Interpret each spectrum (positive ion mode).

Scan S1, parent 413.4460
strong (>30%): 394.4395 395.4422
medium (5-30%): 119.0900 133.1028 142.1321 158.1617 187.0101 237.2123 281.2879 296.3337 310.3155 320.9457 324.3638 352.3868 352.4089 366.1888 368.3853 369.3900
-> Tentative composition C26H57N2O+. Another ion of the same compound would help confirm this. Some main peaks are unassigned, so the spectrum may be mixed. It comes off at 9.8 min.

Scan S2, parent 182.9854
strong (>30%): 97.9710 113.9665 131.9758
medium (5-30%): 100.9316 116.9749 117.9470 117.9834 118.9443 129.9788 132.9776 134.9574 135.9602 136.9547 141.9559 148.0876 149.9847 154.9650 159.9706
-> Reads as inorganic or metal-containing ion. (p = 0.80). It comes off at 12.6 min.

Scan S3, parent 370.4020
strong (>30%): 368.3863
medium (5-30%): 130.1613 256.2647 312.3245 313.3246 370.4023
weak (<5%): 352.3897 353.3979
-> The ion is C24H52NO+. A better scan would help confirm this. It comes off at 9.2 min.

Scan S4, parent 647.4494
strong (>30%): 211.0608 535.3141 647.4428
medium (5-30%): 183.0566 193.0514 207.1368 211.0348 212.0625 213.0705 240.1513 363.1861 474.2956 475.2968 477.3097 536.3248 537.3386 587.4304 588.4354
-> Losses from the precursor: C2H4O2 to 587.4304. It comes off at 9.4 min.

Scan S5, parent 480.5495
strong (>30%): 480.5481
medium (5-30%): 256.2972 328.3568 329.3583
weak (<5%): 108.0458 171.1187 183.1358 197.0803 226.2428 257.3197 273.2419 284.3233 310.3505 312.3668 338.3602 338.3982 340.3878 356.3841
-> Low-mass fragments fit 171.1187 C13H15+, 108.0458 C6H6NO+. It comes off at 9.2 min.

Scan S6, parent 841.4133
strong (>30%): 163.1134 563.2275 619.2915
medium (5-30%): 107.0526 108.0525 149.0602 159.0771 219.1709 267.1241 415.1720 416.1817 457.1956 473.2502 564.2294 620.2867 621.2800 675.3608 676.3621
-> [M+H]+ of C49H60O12; best candidate, uncertain: CC(C)(C)c1cc(CCC(=O)OCC(COC(=O)CCc2ccc(O)cc2)(COC(=O)CCc2ccc(O)cc2)COC(=O)CCc2ccc(O)cc2)cc(C(C)(C)C)c1O. Class: Carboxylic acids and derivatives. (p = 0.62). It comes off at 9.7 min.
Chance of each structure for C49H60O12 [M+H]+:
  CC(C)(C)c1cc(CCC(=O)OCC(COC(=O)CCc2ccc(O)cc2)(COC(=O)CCc2ccc(O)cc2)COC(=O)CCc2ccc(O)cc2)cc(C(C)(C)C)c1O: 62%
  something else: 38%

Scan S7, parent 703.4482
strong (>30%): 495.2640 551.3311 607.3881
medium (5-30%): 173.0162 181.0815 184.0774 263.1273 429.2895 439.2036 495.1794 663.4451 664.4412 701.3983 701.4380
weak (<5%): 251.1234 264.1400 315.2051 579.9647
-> Tentative composition C42H65NaO5P+. A better scan would help confirm this. (p = 0.78). It comes off at 10.3 min.

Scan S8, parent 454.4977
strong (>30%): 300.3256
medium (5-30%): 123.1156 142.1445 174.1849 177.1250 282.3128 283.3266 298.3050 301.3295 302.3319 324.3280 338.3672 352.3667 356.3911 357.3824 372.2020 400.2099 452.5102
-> Tentative composition C30H64NO+. A better scan would help confirm this. It comes off at 10.4 min.

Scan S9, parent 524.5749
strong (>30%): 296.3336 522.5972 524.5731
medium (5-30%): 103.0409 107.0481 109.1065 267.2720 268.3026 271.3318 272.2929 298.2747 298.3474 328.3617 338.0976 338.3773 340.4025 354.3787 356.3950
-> Tentative composition C35H74NO+. A better scan would help confirm this. It comes off at 11.1 min.

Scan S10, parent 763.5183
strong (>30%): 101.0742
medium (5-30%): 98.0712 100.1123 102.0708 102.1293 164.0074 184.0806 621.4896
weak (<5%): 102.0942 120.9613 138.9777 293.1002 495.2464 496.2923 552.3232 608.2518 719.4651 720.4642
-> Low-mass fragments fit 102.1293 C6H16N+, 100.1123 C6H14N+, 98.0712 C4H8N3+. It comes off at 10.3 min.

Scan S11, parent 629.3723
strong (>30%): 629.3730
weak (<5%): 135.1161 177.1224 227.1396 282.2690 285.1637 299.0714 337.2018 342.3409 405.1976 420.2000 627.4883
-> Tentative composition C38H55NaO4P+. Another ion of the same compound would help confirm this. It comes off at 9.6 min.

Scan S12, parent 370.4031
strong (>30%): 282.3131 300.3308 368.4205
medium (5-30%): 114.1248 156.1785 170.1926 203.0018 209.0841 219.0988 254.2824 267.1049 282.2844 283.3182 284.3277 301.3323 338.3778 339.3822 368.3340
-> Losses from the precursor: CH4O to 338.3778. Tentative composition C24H52NO+. A better scan would help confirm this. It comes off at 12.0 min.

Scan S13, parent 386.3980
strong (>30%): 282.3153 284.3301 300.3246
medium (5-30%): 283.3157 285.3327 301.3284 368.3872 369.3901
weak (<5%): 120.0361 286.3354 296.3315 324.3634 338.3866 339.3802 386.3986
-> Tentative composition C24H52NO2+. Another ion of the same compound would help confirm this. It comes off at 9.4 min.

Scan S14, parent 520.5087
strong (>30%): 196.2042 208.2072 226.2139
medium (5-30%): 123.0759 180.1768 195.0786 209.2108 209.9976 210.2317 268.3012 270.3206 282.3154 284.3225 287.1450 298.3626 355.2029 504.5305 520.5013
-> Tentative composition C34H66NO2+. It comes off at 9.9 min.

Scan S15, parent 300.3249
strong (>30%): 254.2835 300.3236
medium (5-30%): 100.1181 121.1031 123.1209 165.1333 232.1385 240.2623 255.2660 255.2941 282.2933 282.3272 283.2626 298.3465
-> The ion is C19H42NO+. A better scan would help confirm this. It comes off at 9.5 min.

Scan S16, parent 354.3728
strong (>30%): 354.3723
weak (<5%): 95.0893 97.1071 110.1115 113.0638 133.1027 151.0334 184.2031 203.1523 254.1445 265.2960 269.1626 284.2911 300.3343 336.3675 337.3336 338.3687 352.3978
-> Tentative composition C23H48NO+. It comes off at 9.6 min.

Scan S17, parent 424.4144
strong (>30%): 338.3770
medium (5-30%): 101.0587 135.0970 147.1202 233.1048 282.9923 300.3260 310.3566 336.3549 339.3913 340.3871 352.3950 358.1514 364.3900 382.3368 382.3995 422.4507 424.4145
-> Tentative composition C27H54NO2+. A better scan would help confirm this. It comes off at 10.4 min.

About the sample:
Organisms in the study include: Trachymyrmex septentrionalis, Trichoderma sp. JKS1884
Acquired on: maXis
Extract: dichloromethane:methanol 2:1
Material: ants
Treatment: PBS control
Time: day 0
Study: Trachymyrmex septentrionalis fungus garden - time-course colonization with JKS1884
